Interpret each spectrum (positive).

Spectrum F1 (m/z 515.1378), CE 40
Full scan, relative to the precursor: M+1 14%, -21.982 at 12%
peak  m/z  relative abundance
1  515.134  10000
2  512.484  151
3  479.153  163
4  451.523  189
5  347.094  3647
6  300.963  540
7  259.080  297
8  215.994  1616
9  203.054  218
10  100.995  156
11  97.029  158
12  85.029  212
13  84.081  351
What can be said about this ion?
By mass alone: 85.029 C4H5O2+, 84.081 C5H10N+. Observed at 293 s.

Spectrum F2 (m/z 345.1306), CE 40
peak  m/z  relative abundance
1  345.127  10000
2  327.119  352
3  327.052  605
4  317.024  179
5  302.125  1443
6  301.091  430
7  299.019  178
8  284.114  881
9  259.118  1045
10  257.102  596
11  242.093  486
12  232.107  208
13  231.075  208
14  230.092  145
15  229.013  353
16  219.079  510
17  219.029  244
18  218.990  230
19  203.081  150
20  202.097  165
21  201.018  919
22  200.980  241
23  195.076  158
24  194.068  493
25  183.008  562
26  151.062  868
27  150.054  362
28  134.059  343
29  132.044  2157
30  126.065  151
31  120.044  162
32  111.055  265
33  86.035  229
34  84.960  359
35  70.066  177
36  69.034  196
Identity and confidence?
Neutral losses: HNCO to 302.125. By mass alone: 111.055 C5H7N2O+, 70.066 C4H8N+, 69.034 C4H5O+. The spectrum may be mixed. Observed at 294 s.

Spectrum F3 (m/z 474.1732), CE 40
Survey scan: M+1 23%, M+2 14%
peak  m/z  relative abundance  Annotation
1  474.174  2313  C20H24N7O7+ precursor
2  456.167  117
3  346.133  523
4  345.130  10000  C15H17N6O4+
5  327.120  478
6  302.125  1046
7  300.957  139
8  284.114  915
9  259.120  977
10  257.103  398
11  242.093  522  C13H12N3O2+
12  230.092  150
13  202.097  151
14  194.067  469
15  151.061  726
16  134.060  334
17  132.044  1973  C8H6NO+
18  126.065  135
19  120.044  182
20  111.056  251
What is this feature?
[M+H]+ of C20H23N7O7, probably Folinic acid, Nc1nc(=O)c2c([nH]1)NCC(CNc1ccc(C(=O)NC(CCC(=O)O)C(=O)O)cc1)N2C=O. Observed at 294 s.
Chance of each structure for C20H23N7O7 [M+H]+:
  Folinic acid, Nc1nc(=O)c2c([nH]1)NCC(CNc1ccc(C(=O)NC(CCC(=O)O)C(=O)O)cc1)N2C=O: 71%
  none of these: 29%

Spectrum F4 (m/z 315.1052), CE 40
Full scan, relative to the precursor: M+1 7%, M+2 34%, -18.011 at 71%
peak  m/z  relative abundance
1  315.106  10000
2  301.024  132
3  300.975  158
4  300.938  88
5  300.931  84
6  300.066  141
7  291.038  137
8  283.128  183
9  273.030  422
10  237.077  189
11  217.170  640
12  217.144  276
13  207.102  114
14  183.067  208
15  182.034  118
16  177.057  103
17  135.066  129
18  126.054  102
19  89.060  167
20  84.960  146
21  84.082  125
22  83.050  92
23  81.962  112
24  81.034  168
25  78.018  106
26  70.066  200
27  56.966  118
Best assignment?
By mass alone: 135.066 C5H11O4+, 89.060 C4H9O2+, 84.082 C5H10N+, 83.050 C5H7O+, 81.034 C5H5O+, 70.066 C4H8N+. Observed at 292 s.

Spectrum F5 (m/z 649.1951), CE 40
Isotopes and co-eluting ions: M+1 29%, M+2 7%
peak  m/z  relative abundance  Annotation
1  649.194  10000  C25H38NaO18+ precursor
2  509.148  556  C18H30NaO15+
3  493.153  296  C18H30NaO14+
4  487.145  312  C19H28NaO13+
5  465.158  126  C17H30NaO13+
6  449.129  69
7  447.151  73  C19H27O12+
8  437.125  126
9  421.131  317  C15H26NaO12+
10  407.114  153
11  365.105  869  C12H22NaO11+
12  363.090  419  C12H20NaO11+
13  347.095  878  C12H20NaO10+
14  329.084  230  C12H18NaO9+
15  319.101  247  C11H20NaO9+
16  305.084  151  C10H18NaO9+
17  301.090  69  C11H18NaO8+
18  300.954  222  C2H5O17+
19  259.078  69  C9H16NaO7+
20  213.812  884
21  203.052  129  C6H12NaO6+
22  201.037  342  C6H10NaO6+
23  185.042  212  C6H10NaO5+
24  169.046  58
25  161.863  57
26  113.021  71  C3H6NaO3+
What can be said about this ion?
Composition C25H38NaO18+; not identified further. Observed at 294 s.

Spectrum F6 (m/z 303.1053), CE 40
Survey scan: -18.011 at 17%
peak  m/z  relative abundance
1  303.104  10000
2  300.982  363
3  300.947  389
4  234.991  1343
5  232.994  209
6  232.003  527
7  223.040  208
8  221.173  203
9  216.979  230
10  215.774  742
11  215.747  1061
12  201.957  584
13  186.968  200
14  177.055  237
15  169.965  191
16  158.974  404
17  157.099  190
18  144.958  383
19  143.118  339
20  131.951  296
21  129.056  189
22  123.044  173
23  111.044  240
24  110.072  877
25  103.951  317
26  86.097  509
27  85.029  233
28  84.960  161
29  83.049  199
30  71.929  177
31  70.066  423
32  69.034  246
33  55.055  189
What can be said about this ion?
By mass alone: 129.056 C6H9O3+, 86.097 C5H12N+, 85.029 C4H5O2+, 83.049 C5H7O+, 70.066 C4H8N+, 69.034 C4H5O+, 55.055 C4H7+. Observed at 293 s.

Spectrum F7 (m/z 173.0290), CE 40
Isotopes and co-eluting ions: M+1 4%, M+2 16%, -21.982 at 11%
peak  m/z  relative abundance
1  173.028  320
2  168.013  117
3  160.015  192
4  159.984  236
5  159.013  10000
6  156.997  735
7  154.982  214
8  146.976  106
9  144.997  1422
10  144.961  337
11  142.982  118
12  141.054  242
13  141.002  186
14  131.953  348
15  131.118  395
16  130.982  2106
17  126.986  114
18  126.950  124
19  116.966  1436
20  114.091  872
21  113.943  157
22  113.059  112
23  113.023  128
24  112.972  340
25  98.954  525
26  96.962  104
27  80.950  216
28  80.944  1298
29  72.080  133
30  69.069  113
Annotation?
Reads as magnesium adduct ion (MgC4H6N4ONa+). Observed at 292 s.

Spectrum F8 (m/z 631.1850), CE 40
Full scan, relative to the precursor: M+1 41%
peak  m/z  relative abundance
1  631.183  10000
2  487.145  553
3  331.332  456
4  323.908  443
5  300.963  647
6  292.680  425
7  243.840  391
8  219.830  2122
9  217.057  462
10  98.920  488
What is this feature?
Tentative composition C25H36NaO17+. A better scan would help confirm this. Observed at 293 s.

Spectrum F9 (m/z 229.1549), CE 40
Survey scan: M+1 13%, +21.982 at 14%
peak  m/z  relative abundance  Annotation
1  229.154  10000  C11H21N2O3+ precursor
2  215.022  71
3  214.931  57
4  170.117  101  C9H16NO2+ loss of C2H5NO
5  170.081  129  C8H12NO3+ loss of C3H9N
6  142.086  2449  C7H12NO2+ loss of C4H9NO
7  124.076  225  C7H10NO+
8  116.071  65
9  114.103  166
10  114.091  114  C6H12NO+
11  114.055  239  C5H8NO2+
12  99.044  107  C5H7O2+
13  98.060  90
14  96.081  71
15  84.960  67
16  72.081  94
17  71.049  59
18  70.066  1688  C4H8N+
19  60.082  369  C3H10N+
20  59.073  77
21  58.066  259  C3H8N+
22  56.965  52
Which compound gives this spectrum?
[M]+ of C11H21N2O3; best candidate, uncertain: Tmap, CC(C(=O)N1CCCC1C(=O)[O-])[N+](C)(C)C. Observed at 293 s.
Chance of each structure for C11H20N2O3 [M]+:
  Tmap, CC(C(=O)N1CCCC1C(=O)[O-])[N+](C)(C)C: 69%
  none of these: 31%

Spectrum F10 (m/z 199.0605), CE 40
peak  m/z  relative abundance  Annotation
1  199.060  931  C9H11O5+ precursor
2  184.969  213
3  182.129  1373
4  181.049  669  C9H9O4+ loss of H2O
5  167.034  331
6  159.013  185
7  157.133  159
8  155.070  2678  C8H11O3+ loss of CO2
9  152.969  108
10  140.107  2441
11  140.047  10000  C7H8O3+•
12  139.123  1110
13  139.039  148
14  125.043  232
15  125.023  862  C6H5O3+ loss of C3H6O2
16  124.039  137
17  123.044  1541  C7H7O2+ loss of C2H4O3
18  121.028  189
19  115.087  583
20  114.103  662
21  111.044  129
22  106.964  137
23  105.045  105
24  104.949  144
25  100.076  210
26  98.060  698
27  97.029  102
28  95.050  1848  C6H7O+
29  77.039  188
30  74.097  702
31  72.081  500
32  69.034  1155  C4H5O+
33  67.055  167
34  65.039  153
35  53.039  243
What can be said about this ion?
Tentative composition C9H11O5+. The spectrum may be mixed. Observed at 294 s.
Chance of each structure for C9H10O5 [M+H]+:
  Syringic acid, COc1cc(C(=O)O)cc(OC)c1O: 10%
  3-Hydroxy-4,5-dimethoxybenzoic acid, COc1cc(C(=O)O)cc(O)c1OC: 3%
  none of these: 87%

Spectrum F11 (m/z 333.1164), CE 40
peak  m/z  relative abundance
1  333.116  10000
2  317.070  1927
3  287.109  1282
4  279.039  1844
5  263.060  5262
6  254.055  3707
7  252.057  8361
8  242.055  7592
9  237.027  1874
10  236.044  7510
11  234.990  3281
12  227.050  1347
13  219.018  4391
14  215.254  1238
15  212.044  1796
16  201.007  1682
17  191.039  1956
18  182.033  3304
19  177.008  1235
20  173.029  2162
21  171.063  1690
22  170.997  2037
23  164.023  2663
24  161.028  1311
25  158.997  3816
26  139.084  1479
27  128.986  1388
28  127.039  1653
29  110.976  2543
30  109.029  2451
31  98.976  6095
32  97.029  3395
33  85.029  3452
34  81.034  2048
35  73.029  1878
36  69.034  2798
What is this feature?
Composition C12H22NaO9+; not identified further. A better scan would help confirm this. The spectrum may be mixed. Observed at 294 s.

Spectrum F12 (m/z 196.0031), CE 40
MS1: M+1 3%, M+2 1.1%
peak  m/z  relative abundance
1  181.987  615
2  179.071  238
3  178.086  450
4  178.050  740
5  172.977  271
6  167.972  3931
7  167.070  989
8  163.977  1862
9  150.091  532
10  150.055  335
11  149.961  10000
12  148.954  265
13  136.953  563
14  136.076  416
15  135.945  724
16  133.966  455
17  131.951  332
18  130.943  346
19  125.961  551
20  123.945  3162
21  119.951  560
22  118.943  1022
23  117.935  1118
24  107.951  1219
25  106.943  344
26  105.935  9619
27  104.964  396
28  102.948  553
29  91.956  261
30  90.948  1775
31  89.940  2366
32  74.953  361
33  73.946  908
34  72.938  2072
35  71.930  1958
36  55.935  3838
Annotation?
Likely inorganic or metal-containing ion. Observed at 294 s.

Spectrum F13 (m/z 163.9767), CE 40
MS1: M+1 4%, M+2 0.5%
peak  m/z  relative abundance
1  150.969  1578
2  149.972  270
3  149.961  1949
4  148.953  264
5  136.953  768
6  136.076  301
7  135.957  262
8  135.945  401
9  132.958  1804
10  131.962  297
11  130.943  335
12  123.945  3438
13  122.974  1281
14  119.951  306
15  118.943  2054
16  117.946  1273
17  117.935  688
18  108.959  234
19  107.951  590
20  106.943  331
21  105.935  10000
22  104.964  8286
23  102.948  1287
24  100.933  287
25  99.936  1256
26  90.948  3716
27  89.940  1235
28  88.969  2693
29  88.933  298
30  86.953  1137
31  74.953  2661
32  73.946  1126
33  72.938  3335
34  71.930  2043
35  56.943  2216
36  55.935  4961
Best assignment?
Likely inorganic or metal-containing ion. Observed at 292 s.

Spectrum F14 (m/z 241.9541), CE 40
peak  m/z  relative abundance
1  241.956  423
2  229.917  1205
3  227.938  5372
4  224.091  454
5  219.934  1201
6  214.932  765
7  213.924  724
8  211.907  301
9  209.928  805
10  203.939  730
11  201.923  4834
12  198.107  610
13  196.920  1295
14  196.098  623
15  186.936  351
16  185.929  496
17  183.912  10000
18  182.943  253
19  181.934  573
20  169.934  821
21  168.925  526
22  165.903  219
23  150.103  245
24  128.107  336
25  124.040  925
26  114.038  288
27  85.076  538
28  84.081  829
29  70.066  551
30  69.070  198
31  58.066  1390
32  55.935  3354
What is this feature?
Likely inorganic or metal-containing ion. Observed at 292 s.

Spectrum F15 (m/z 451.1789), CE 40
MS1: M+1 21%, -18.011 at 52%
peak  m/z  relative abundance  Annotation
1  451.180  10000  C17H32NaO12+ precursor
2  446.824  67
3  347.097  127
4  305.084  100  C10H18NaO9+
5  300.946  134
6  289.127  254  C11H22NaO7+
7  289.090  100  C10H18NaO8+
8  271.078  62  C10H16NaO7+
9  254.050  65
10  244.905  67
11  127.039  137  C6H7O3+
12  111.144  57
13  104.876  66
14  85.029  64  C4H5O2+
15  50.006  64
Annotation?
Tentative composition C17H32NaO12+. Observed at 292 s.
Chance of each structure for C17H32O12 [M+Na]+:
  CCC(O)CCOC1OC(CO)C(OC2OC(CO)C(O)C(O)C2O)C(O)C1O: 12%
  CC(CCOC1OC(CO)C(O)C(O)C1O)COC1OC(CO)C(O)C(O)C1O: 4%
  none of these: 84%

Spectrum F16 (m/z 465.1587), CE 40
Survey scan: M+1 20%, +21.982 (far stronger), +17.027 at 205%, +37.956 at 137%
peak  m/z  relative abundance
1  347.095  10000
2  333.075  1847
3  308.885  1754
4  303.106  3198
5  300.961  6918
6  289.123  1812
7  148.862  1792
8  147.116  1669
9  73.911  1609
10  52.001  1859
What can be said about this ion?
Tentative composition C17H30NaO13+. Observed at 291 s.

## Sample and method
Organism or sample type: Triticum aestivum
Mass spectrometer: Thermo Q Exactive HF-X Orbitrap
Material: grain
Method: positive polarity, C18
Extract: 80% methanol
Strain: Zhengmai 7698
This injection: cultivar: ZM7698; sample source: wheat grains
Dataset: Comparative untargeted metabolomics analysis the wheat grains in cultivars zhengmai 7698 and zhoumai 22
